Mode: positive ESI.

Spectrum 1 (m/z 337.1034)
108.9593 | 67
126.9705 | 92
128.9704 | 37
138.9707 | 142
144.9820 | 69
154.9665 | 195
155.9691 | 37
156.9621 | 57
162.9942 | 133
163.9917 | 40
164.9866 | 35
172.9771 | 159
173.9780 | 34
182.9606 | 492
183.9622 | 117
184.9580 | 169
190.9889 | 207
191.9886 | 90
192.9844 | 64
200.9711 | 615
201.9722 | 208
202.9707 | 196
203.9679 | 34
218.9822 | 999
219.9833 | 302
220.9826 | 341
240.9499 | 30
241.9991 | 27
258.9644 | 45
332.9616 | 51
Ion formula C18H18NaO5+; adduct and structure open. This ion alone may not settle the call. Much of the strong signal is not assigned to this ion. Eluted at 0.2 min.

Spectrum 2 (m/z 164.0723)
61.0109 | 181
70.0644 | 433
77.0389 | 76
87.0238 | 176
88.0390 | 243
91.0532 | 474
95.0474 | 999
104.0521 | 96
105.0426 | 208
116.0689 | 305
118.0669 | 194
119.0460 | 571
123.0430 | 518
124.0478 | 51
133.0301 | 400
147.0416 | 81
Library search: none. No formula scored well. Neutral losses: CH5N to 133.0301, CH2O2 to 118.0669, CH4S to 116.0689. By mass alone: 116.0689 C5H10NO2+, 88.0390 C3H6NO2+, 70.0644 C4H8N+. Possible markers: 70.0644 (proline immonium). Eluted at 0.3 min.

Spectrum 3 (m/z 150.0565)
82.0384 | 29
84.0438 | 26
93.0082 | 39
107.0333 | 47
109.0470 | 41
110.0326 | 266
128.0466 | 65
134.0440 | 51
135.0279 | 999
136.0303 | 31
Ion formula C5H12NO2S+; adduct and structure open. A better scan would help confirm this. Much of the strong signal is not assigned to this ion. Eluted at 0.3 min.

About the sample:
Source given for the study: food metagenome
Acquired on: maXis
Study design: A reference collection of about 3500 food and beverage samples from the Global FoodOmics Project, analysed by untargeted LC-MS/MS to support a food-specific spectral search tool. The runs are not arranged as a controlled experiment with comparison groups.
Extract: ethanol
Material: food and beverage
Method: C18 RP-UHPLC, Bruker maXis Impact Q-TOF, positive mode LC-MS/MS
Study: Global Foodomics dataset 3500
Tags: food
